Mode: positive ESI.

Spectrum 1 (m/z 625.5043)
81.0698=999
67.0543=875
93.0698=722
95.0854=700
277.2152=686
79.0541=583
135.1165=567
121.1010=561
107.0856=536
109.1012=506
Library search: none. No formula scored well. Observed at 526 s.

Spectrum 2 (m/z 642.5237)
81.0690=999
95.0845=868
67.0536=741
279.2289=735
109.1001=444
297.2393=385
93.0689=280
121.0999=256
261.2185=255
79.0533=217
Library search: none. Formula candidates: C44H68NO2+, score 0.36; C37H72NO7+, score 0.13. Observed at 518 s.

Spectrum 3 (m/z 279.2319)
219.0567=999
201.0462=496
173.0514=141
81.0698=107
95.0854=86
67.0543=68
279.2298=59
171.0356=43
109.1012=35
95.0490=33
Composition C18H31O2+; not identified further. A better scan would help confirm this. Observed at 525 s.

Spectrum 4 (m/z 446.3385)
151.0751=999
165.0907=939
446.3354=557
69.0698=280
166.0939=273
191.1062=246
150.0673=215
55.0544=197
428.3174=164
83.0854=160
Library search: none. Formula candidates: C26H44N3O3+, score 0.59. The first would be C26H43N3O3 as [M+H]+. Assuming C26H44N3O3+: peaks explained: 191.1062 C12H15O2+, 165.0907 C10H13O2+, 151.0751 C9H11O2+, 150.0673 C7H8N3O+, 83.0854 C6H11+, 69.0698 C5H9+, 55.0544 C4H7+. Observed at 526 s.

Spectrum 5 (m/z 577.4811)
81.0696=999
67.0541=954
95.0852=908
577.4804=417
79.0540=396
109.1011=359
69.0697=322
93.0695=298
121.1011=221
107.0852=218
Best ion formula, uncertain: C36H65O5+. A better scan would help confirm this. (p = 0.86). Observed at 540 s.
Peak assignments: 67.0541 C5H7+; 69.0697 C5H9+; 79.0540 C6H7+; 81.0696 C6H9+; 93.0695 C7H9+; 95.0852 C7H11+; 107.0852 C8H11+; 109.1011 C8H13+; 121.1011 C9H13+; 577.4804 precursor

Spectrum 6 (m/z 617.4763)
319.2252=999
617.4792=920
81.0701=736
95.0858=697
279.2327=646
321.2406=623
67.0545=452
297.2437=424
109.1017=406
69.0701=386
Best ion formula, uncertain: C36H66NaO6+. Observed at 525 s.
Peak assignments: 67.0545 C5H7+; 69.0701 C5H9+; 81.0701 C6H9+; 95.0858 C7H11+; 109.1017 C8H13+; 297.2437 C18H33O3+; 617.4792 precursor

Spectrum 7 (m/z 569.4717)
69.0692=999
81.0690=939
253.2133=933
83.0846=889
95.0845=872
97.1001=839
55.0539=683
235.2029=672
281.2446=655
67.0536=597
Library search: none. No formula scored well. Fragments with one fitting formula: 97.1001 C7H13+, 83.0846 C6H11+, 69.0692 C5H9+, 55.0539 C4H7+. Observed at 517 s.

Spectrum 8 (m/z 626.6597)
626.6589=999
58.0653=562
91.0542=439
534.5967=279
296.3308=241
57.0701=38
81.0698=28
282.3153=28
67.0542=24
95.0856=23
[M]+ of C44H84N; a weak lead is benzyl-methyl-dioctadecylazanium, CCCCCCCCCCCCCCCCCC[N+](C)(CCCCCCCCCCCCCCCCCC)Cc1ccccc1 or something close to it. (p = 0.66). Observed at 528 s.
Peak assignments: 57.0701 C4H9+; 58.0653 C3H8N+; 67.0542 C5H7+; 81.0698 C6H9+; 91.0542 C7H7+; 95.0856 C7H11+; 282.3153 C19H40N+; 296.3308 C20H42N+; 534.5967 C37H76N+ loss of C7H8; 626.6589 precursor
Possible structures for C44H84N [M]+ (probability): benzyl-methyl-dioctadecylazanium, CCCCCCCCCCCCCCCCCC[N+](C)(CCCCCCCCCCCCCCCCCC)Cc1ccccc1: 66%; other: 34%

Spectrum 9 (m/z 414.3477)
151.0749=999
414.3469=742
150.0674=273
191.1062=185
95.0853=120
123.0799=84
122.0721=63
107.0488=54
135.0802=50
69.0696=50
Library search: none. Formula candidates: C26H44N3O+, score 0.26. Observed at 534 s.

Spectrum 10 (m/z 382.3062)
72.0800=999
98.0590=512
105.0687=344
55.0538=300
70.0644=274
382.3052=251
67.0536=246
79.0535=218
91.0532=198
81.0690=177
Tentatively the lipid FA 22:6 amide of pyrrolidine (C26H39NO, [M+H]+). A better scan would help confirm this. (p = 0.74). Observed at 519 s.
Peak assignments: 55.0538 C4H7+; 67.0536 C5H7+; 70.0644 C4H8N+; 72.0800 C4H10N+; 79.0535 C6H7+; 81.0690 C6H9+; 91.0532 C7H7+; 98.0590 C5H8NO+; 105.0687 C8H9+

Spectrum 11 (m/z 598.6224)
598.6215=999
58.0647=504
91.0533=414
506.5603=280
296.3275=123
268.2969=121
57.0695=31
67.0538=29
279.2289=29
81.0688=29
C42H80N+; most likely C42H80N as [M]+. No structure assigned. A better scan would help confirm this. (p = 0.78). Observed at 521 s.
Peak assignments: 57.0695 C4H9+; 58.0647 C3H8N+; 67.0538 C5H7+; 81.0688 C6H9+; 91.0533 C7H7+; 268.2969 C18H38N+; 506.5603 C35H72N+ loss of C7H8; 598.6215 precursor
Possible structures for C42H80N [M]+ (probability): benzyl-di(heptadecyl)-methylazanium, CCCCCCCCCCCCCCCCC[N+](C)(CCCCCCCCCCCCCCCCC)Cc1ccccc1: 13%; CCCCCCCCCCCCCCCCCC[N+](C)(CCCCCCCCCCCCCCCC)Cc1ccccc1 (in silico): 4%; other: 83%

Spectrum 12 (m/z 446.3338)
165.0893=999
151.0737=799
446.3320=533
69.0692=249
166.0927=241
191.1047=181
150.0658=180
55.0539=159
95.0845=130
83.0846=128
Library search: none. No formula scored well. Fragments with one fitting formula: 83.0846 C6H11+, 69.0692 C5H9+, 55.0539 C4H7+. Observed at 519 s.

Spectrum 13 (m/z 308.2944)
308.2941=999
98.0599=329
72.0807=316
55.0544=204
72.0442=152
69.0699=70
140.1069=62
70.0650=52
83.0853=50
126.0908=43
Probably FA 16:1 amide of pyrrolidine, C20H37NO, as [M+H]+. (p = 0.75). Observed at 523 s.
Peak assignments: 55.0544 C4H7+; 69.0699 C5H9+; 70.0650 C4H8N+; 72.0442 C3H6NO+; 72.0807 C4H10N+; 83.0853 C6H11+; 98.0599 C5H8NO+; 126.0908 C7H12NO+; 140.1069 C8H14NO+; 308.2941 precursor

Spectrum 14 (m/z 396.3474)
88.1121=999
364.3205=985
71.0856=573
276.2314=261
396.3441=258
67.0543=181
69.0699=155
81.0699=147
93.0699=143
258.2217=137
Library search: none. Formula candidates: C24H46NO3+, score 0.87. The first would be C24H45NO3 as [M+H]+. Assuming C24H46NO3+: main product ions: 364.3205 C23H42NO2+, 93.0699 C7H9+, 88.1121 C5H14N+, 81.0699 C6H9+, 71.0856 C5H11+, 69.0699 C5H9+, 67.0543 C5H7+. Neutral losses: CH4O to 364.3205. Observed at 524 s.

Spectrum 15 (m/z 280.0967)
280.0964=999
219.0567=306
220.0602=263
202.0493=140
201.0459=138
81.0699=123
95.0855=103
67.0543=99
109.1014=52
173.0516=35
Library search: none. No formula scored well. Neutral losses: C6H6 to 202.0493. Observed at 529 s.

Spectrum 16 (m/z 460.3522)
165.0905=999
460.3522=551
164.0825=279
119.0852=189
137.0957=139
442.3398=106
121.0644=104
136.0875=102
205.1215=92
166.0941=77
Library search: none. Formula candidates: C27H46N3O3+, score 0.63; C25H51NO4P+, score 0.16. The first would be C27H45N3O3 as [M+H]+. Assuming C27H46N3O3+: main product ions: 442.3398 C27H44N3O2+, 205.1215 C13H17O2+, 165.0905 C10H13O2+, 164.0825 C8H10N3O+, 137.0957 C9H13O+, 136.0875 C7H10N3+, 121.0644 C8H9O+, 119.0852 C9H11+. Neutral losses: H2O to 442.3398. Observed at 533 s.

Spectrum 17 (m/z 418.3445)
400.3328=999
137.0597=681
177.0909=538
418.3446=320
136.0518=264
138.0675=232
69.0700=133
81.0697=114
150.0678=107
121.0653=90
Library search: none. Formula candidates: C25H44N3O2+, score 0.78. The first would be C25H43N3O2 as [M+H]+. Assuming C25H44N3O2+: fragments: 400.3328 C25H42N3O+, 177.0909 C11H13O2+, 137.0597 C8H9O2+, 121.0653 C8H9O+, 81.0697 C6H9+, 69.0700 C5H9+. Neutral losses: H2O to 400.3328. Observed at 524 s.

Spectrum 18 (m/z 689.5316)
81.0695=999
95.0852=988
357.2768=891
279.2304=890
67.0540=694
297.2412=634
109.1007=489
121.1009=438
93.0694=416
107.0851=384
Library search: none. Formula candidates: C42H73O7+, score 0.15. Observed at 527 s.

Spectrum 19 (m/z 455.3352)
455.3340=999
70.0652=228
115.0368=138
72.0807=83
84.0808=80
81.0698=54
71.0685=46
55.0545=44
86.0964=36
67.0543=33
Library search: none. No formula scored well. Fragments with one fitting formula: 86.0964 C5H12N+, 84.0808 C5H10N+, 72.0807 C4H10N+, 70.0652 C4H8N+, 55.0545 C4H7+. Observed at 524 s.

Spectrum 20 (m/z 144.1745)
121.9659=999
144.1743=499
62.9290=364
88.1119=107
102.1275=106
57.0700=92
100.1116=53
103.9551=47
Best ion formula, uncertain: C9H22N+. Some main peaks are unassigned, so the spectrum may be mixed. Observed at 530 s.

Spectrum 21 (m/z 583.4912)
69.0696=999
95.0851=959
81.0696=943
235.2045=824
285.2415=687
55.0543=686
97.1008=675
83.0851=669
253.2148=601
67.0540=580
Best ion formula, uncertain: C35H67O6+. This ion alone may not settle the call. (p = 0.79). Observed at 542 s.
Peak assignments: 55.0543 C4H7+; 67.0540 C5H7+; 69.0696 C5H9+; 81.0696 C6H9+; 83.0851 C6H11+; 95.0851 C7H11+; 97.1008 C7H13+; 235.2045 C16H27O+; 253.2148 C16H29O2+; 285.2415 C17H33O3+

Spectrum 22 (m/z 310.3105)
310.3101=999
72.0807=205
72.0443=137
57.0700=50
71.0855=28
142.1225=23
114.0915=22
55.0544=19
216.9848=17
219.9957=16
[M+H]+ of C20H39NO; probably 1-Hexadecanoylpyrrolidine, CCCCCCCCCCCCCCCC(=O)N1CCCC1 or a near isomer. (p = 0.71). Observed at 547 s.
Peak assignments: 55.0544 C4H7+; 57.0700 C4H9+; 71.0855 C5H11+; 72.0443 C3H6NO+; 72.0807 C4H10N+; 114.0915 C6H12NO+; 142.1225 C8H16NO+; 310.3101 precursor
Possible structures for C20H39NO [M+H]+ (probability): 1-Hexadecanoylpyrrolidine, CCCCCCCCCCCCCCCC(=O)N1CCCC1: 71%; other: 29%

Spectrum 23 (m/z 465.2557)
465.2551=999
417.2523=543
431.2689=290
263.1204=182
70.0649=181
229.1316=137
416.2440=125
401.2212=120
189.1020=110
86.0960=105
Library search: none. No formula scored well. Neutral losses: H2S to 431.2689, CH4S to 417.2523. Fragments with one fitting formula: 86.0960 C5H12N+, 70.0649 C4H8N+. Observed at 534 s.

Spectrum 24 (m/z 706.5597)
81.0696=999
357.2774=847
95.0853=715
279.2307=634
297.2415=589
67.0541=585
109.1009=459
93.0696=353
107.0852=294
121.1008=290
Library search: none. Formula candidates: C42H76NO7+, score 0.29. Observed at 534 s.

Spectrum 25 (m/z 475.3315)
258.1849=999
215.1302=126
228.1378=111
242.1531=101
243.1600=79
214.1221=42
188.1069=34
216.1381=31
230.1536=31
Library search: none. Formula candidates: C31H43N2O2+, score 0.20. Observed at 551 s.

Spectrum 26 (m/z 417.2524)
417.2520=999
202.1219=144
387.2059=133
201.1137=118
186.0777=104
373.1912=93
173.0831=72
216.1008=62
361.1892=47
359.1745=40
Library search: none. Formula candidates: C27H33N2O2+, score 0.37. Neutral losses: C4H8 to 361.1892. Observed at 538 s.

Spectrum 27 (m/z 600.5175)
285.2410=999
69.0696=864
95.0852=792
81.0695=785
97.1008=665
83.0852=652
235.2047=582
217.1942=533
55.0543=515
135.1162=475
Best ion formula, uncertain: C35H70NO6+. Observed at 542 s.
Peak assignments: 55.0543 C4H7+; 69.0696 C5H9+; 81.0695 C6H9+; 83.0852 C6H11+; 95.0852 C7H11+; 97.1008 C7H13+; 135.1162 C10H15+; 217.1942 C16H25+; 235.2047 C16H27O+; 285.2410 C17H33O3+

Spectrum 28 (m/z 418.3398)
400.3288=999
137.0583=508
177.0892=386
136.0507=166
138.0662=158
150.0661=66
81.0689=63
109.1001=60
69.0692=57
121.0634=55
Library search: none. Formula candidates: C25H44N3O2+, score 0.74. The first would be C25H43N3O2 as [M+H]+. Assuming C25H44N3O2+: fragment formulas: 400.3288 C25H42N3O+, 150.0661 C7H8N3O+, 138.0662 C6H8N3O+, 136.0507 C6H6N3O+, 109.1001 C8H13+, 81.0689 C6H9+, 69.0692 C5H9+. Neutral losses: H2O to 400.3288. Observed at 521 s.

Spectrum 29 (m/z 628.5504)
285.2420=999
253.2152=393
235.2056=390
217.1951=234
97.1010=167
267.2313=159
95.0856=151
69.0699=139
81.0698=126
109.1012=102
Best ion formula, uncertain: C37H74NO6+. (p = 0.69). Observed at 546 s.
Peak assignments: 69.0699 C5H9+; 81.0698 C6H9+; 95.0856 C7H11+; 97.1010 C7H13+; 109.1012 C8H13+; 217.1951 C16H25+; 235.2056 C16H27O+; 253.2152 C16H29O2+; 267.2313 C17H31O2+; 285.2420 C17H33O3+

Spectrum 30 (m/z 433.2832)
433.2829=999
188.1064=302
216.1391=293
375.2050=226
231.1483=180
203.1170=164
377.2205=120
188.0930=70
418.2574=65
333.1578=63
[M+H]+ of C28H36N2O2, probably CCOc1ccc2c(c1)C(C)=CC(C)(C)N2c1cc(OCC)cc2c1NC(C)(C)C=C2C. (p = 0.80). Observed at 543 s.
Peak assignments: 188.1064 C12H14NO+; 203.1170 C12H15N2O+; 216.1391 C14H18NO+; 231.1483 C14H19N2O+; 333.1578 C21H21N2O2+; 375.2050 C24H27N2O2+ loss of C4H10; 377.2205 C24H29N2O2+ loss of C4H8; 433.2829 precursor
Possible structures for C28H36N2O2 [M+H]+ (probability): CCOc1ccc2c(c1)C(C)=CC(C)(C)N2c1cc(OCC)cc2c1NC(C)(C)C=C2C: 80%; other: 20%

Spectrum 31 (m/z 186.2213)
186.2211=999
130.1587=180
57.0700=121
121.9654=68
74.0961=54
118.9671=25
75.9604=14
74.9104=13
Composition C12H28N+; not identified further. A better scan would help confirm this. (p = 0.91). Observed at 535 s.
Peak assignments: 57.0700 C4H9+; 74.0961 C4H12N+; 130.1587 C8H20N+ loss of C4H8; 186.2211 precursor

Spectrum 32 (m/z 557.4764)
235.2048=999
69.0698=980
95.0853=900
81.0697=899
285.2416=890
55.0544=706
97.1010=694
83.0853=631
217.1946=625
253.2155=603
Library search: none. Formula candidates: C33H65O6+, score 0.49. Fragments with one fitting formula: 97.1010 C7H13+, 83.0853 C6H11+, 69.0698 C5H9+, 55.0544 C4H7+. Observed at 538 s.

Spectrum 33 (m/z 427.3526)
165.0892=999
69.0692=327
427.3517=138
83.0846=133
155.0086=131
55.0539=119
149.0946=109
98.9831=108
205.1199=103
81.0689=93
C29H47O2+; most likely C29H46O2 as [M+H]+. No structure assigned. Likely class: Prenol lipids. (p = 0.83). Observed at 520 s.
Peak assignments: 55.0539 C4H7+; 69.0692 C5H9+; 81.0689 C6H9+; 83.0846 C6H11+; 149.0946 C10H13O+; 165.0892 C10H13O2+; 205.1199 C13H17O2+
Possible structures for C29H46O2 [M+H]+ (probability): CC(C)=CCCC(C)=CCCC(C)CCCC1(C)CCc2c(C)c(O)c(C)c(C)c2O1: 49%; other: 51%

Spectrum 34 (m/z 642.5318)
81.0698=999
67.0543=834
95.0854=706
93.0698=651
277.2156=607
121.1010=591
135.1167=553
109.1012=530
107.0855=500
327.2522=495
Best ion formula, uncertain: C37H72NO7+. (p = 0.52). Observed at 526 s.
Peak assignments: 67.0543 C5H7+; 81.0698 C6H9+; 93.0698 C7H9+; 95.0854 C7H11+; 107.0855 C8H11+; 109.1012 C8H13+; 121.1010 C9H13+; 135.1167 C10H15+; 277.2156 C18H29O2+; 327.2522 C19H35O4+

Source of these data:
Organism: Mus musculus
Mass spectrometer: Q Exactive
Sample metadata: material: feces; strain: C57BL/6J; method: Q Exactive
Project: Hyperglycemic Gut Antibiotic Resilience
